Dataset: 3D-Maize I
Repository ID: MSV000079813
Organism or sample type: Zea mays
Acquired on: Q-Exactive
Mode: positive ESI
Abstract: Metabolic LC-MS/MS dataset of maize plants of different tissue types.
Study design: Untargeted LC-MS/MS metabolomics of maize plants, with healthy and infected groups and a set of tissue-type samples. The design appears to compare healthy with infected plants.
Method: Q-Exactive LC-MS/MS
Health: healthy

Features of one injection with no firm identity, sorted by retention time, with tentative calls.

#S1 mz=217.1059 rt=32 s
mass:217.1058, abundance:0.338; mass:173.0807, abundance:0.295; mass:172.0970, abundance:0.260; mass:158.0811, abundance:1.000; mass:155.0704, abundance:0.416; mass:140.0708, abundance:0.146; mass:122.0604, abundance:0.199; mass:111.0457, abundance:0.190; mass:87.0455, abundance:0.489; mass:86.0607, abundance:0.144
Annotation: Tentative composition C10H17O5+. A better scan would help confirm this. Much of the strong signal is not assigned to this ion.

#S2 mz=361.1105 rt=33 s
mass:361.1104, abundance:1.000, annotation:precursor; mass:318.1241, abundance:0.080; mass:317.1205, abundance:0.469, annotation:C12H22NaO8+; mass:275.1102, abundance:0.102, annotation:C10H20NaO7+; mass:227.0529, abundance:0.025, annotation:C8H12NaO6+; mass:182.0447, abundance:0.083; mass:165.0377, abundance:0.025; mass:164.0341, abundance:0.238; mass:136.0392, abundance:0.024; mass:88.1126, abundance:0.025
Annotation: Ion C13H22NaO10+, likely [M+Na]+ of C13H22O10; structure open. Estimated probability 0.80.
Structure candidates for C13H22O10 [M+Na]+, most likely first: CC(O)C(C)OC1OC(COC(=O)CC(=O)O)C(O)C(O)C1O (in silico) 0.14 | something else 0.86

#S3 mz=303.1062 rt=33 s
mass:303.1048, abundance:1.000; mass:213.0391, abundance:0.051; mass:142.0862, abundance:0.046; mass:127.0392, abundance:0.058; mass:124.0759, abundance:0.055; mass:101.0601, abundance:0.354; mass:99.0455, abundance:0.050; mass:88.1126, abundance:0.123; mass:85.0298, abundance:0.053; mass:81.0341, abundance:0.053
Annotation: Fragments with one fitting formula: 101.0601 C5H9O2+, 88.1126 C5H14N+, 81.0341 C5H5O+.

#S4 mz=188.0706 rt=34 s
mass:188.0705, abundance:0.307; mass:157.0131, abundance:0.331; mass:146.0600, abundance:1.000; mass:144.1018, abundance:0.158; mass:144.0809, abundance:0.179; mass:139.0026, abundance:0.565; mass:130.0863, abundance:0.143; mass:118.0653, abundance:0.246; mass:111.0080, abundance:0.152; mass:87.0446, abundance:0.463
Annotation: Tentative composition C11H10NO2+.

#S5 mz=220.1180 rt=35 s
mass:220.1210, abundance:0.391, annotation:precursor; mass:202.1074, abundance:0.405, annotation:C9H16NO4+; mass:184.0969, abundance:0.338, annotation:C9H14NO3+; mass:176.0733, abundance:0.169; mass:175.0867, abundance:0.202; mass:174.1126, abundance:0.206, annotation:C8H16NO3+; mass:120.0577, abundance:0.255, annotation:C8H8O+•; mass:116.0345, abundance:0.185, annotation:C4H6NO3+; mass:100.0249, abundance:0.180; mass:90.0555, abundance:1.000, annotation:C3H8NO2+
Annotation: Tentatively pantothenic acid, CC(C)(CO)C(O)C(=O)NCCC(=O)O (C9H17NO5, [M+H]+). Estimated probability 0.58.
Structure candidates for C9H17NO5 [M+H]+, most likely first: pantothenic acid, CC(C)(CO)C(O)C(=O)NCCC(=O)O 0.58 | something else 0.42

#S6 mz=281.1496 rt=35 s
mass:281.1494, abundance:1.000, annotation:precursor; mass:236.1472, abundance:0.046; mass:235.1439, abundance:0.245, annotation:C13H19N2O2+; mass:205.0019, abundance:0.014; mass:176.0707, abundance:0.029, annotation:C10H10NO2+; mass:157.0131, abundance:0.028; mass:139.0025, abundance:0.026; mass:134.0601, abundance:0.079, annotation:C8H8NO+; mass:107.0495, abundance:0.018, annotation:C7H7O+; mass:88.1126, abundance:0.019, annotation:C5H14N+
Annotation: Tentative composition C14H21N2O4+. Likely class: Carboxylic acids and derivatives. Estimated probability 0.90.
Structure candidates for C14H20N2O4 [M+H]+, most likely first: CCC(C)C(N=Cc1c(CO)cnc(C)c1O)C(=O)O 0.17 | Val-Tyr, CC(C)C(N)C(=O)NC(Cc1ccc(O)cc1)C(=O)O 0.03 | something else 0.80

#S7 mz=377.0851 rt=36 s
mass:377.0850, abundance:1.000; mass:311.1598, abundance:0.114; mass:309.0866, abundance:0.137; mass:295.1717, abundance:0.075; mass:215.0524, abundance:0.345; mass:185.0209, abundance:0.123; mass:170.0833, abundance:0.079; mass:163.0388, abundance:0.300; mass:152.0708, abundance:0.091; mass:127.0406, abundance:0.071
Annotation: Tentatively Chlorogenic Acid, O=C(C=Cc1ccc(O)c(O)c1)OC1CC(O)(C(=O)O)CC(O)C1O or a related isomer (C16H18O9, [M+Na]+).

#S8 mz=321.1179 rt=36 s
mass:231.0499, abundance:0.137, annotation:C9H11O7+; mass:199.0965, abundance:0.099, annotation:C10H15O4+; mass:127.0391, abundance:1.000, annotation:C6H7O3+; mass:109.0287, abundance:0.530, annotation:C6H5O2+; mass:101.0601, abundance:0.613, annotation:C5H9O2+; mass:99.0445, abundance:0.297, annotation:C5H7O2+; mass:97.0288, abundance:0.299, annotation:C5H5O2+; mass:87.0082, abundance:0.108, annotation:C3H3O3+; mass:85.0290, abundance:0.448, annotation:C4H5O2+; mass:81.0341, abundance:0.471, annotation:C5H5O+
Annotation: Ion C13H21O9+, likely [M+H]+ of C13H20O9; structure open. Estimated probability 0.81.

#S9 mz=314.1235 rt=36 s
mass:273.9405, abundance:0.109; mass:218.0811, abundance:0.150, annotation:C12H12NO3+; mass:194.0811, abundance:0.398, annotation:C10H12NO3+; mass:166.0864, abundance:0.107, annotation:C9H12NO2+; mass:153.0744, abundance:0.104; mass:152.0706, abundance:1.000, annotation:C8H10NO2+; mass:127.0391, abundance:0.169, annotation:C6H7O3+; mass:97.0288, abundance:0.252, annotation:C5H5O2+; mass:85.0289, abundance:0.412, annotation:C4H5O2+; mass:81.0705, abundance:0.399, annotation:C6H9+
Annotation: Ion C14H20NO7+, likely [M+H]+ of C14H19NO7; structure open. Estimated probability 0.90.
Structure candidates for C14H19NO7 [M+H]+, most likely first: O=C1C2CC=CCC2C(=O)N1C1OC(CO)C(O)C(O)C1O (in silico) 0.20 | something else 0.80

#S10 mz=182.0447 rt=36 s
mass:182.0448, abundance:0.044, annotation:precursor; mass:165.0378, abundance:0.097; mass:164.0341, abundance:1.000, annotation:C8H6NO3+; mass:159.9691, abundance:0.104; mass:141.9586, abundance:0.070; mass:137.0430, abundance:0.072; mass:136.0393, abundance:0.822, annotation:C7H6NO2+; mass:131.9743, abundance:0.208; mass:113.9639, abundance:0.372; mass:81.0341, abundance:0.068, annotation:C5H5O+
Annotation: Likely DIBOA, O=C1C(O)Oc2ccccc2N1O (C8H7NO4, [M+H]+). Estimated probability 0.76.
Structure candidates for C8H7NO4 [M+H]+, most likely first: DIBOA, O=C1C(O)Oc2ccccc2N1O 0.76 | O=C1Nc2ccc(O)cc2OC1O 0.04 | something else 0.20

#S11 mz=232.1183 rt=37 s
mass:172.0967, abundance:0.344, annotation:C8H14NO3+; mass:140.0706, abundance:0.420, annotation:C7H10NO2+; mass:123.0637, abundance:0.085; mass:122.0602, abundance:1.000, annotation:C7H8NO+; mass:112.0760, abundance:0.119, annotation:C6H10NO+; mass:96.0449, abundance:0.062, annotation:C5H6NO+; mass:94.0656, abundance:0.115, annotation:C6H8N+; mass:87.0446, abundance:0.488, annotation:C4H7O2+; mass:85.0290, abundance:0.072, annotation:C4H5O2+; mass:75.0447, abundance:0.085, annotation:C3H7O2+
Annotation: Tentative composition C10H18NO5+. Estimated probability 0.81.
Structure candidates for C10H17NO5 [M+H]+, most likely first: 2-[acetyl(2-acetyloxyethyl)amino]ethyl acetate, CC(=O)OCCN(CCOC(C)=O)C(C)=O 0.20 | something else 0.80

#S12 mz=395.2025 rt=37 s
mass:377.1916, abundance:0.121, annotation:C16H29N2O8+; mass:359.1813, abundance:0.154, annotation:C16H27N2O7+; mass:341.1704, abundance:0.227, annotation:C16H25N2O6+; mass:312.1631, abundance:0.230; mass:311.1599, abundance:1.000, annotation:C15H23N2O5+; mass:234.0396, abundance:0.100; mass:233.1496, abundance:0.139, annotation:C10H21N2O4+; mass:215.1391, abundance:0.129, annotation:C10H19N2O3+; mass:132.1037, abundance:0.160; mass:86.0970, abundance:0.102, annotation:C5H12N+
Annotation: Ion C16H31N2O9+, likely [M+H]+ of C16H30N2O9; structure open. Likely class: Carboxylic acids and derivatives. Estimated probability 0.87.

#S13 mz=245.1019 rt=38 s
mass:245.1017, abundance:0.479, annotation:precursor; mass:173.0470, abundance:0.129; mass:169.0441, abundance:0.280; mass:127.0392, abundance:0.306, annotation:C6H7O3+; mass:124.0760, abundance:0.178; mass:114.0929, abundance:0.179; mass:101.0601, abundance:1.000, annotation:C5H9O2+; mass:99.0445, abundance:0.398, annotation:C5H7O2+; mass:85.0299, abundance:0.133; mass:81.0341, abundance:0.129, annotation:C5H5O+
Annotation: Tentative composition C11H17O6+. Estimated probability 0.63.

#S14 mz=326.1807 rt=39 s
mass:310.1281, abundance:0.380; mass:292.1173, abundance:0.279; mass:264.1228, abundance:0.147; mass:166.0862, abundance:0.171, annotation:C9H12NO2+; mass:166.0500, abundance:0.349, annotation:C8H8NO3+; mass:164.0362, abundance:0.163; mass:148.0392, abundance:1.000; mass:127.0392, abundance:0.303, annotation:C6H7O3+; mass:97.0299, abundance:0.192; mass:85.0290, abundance:0.345, annotation:C4H5O2+
Annotation: Tentative composition C13H28NO8+. This spectrum alone may not be enough to confirm it. Estimated probability 0.62.

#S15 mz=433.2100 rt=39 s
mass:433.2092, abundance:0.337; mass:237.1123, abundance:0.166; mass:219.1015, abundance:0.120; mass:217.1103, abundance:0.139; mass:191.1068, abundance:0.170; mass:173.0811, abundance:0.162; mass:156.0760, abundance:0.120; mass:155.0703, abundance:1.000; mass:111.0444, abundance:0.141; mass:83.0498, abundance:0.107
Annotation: Fragments with one fitting formula: 111.0444 C6H7O2+, 83.0498 C5H7O+.
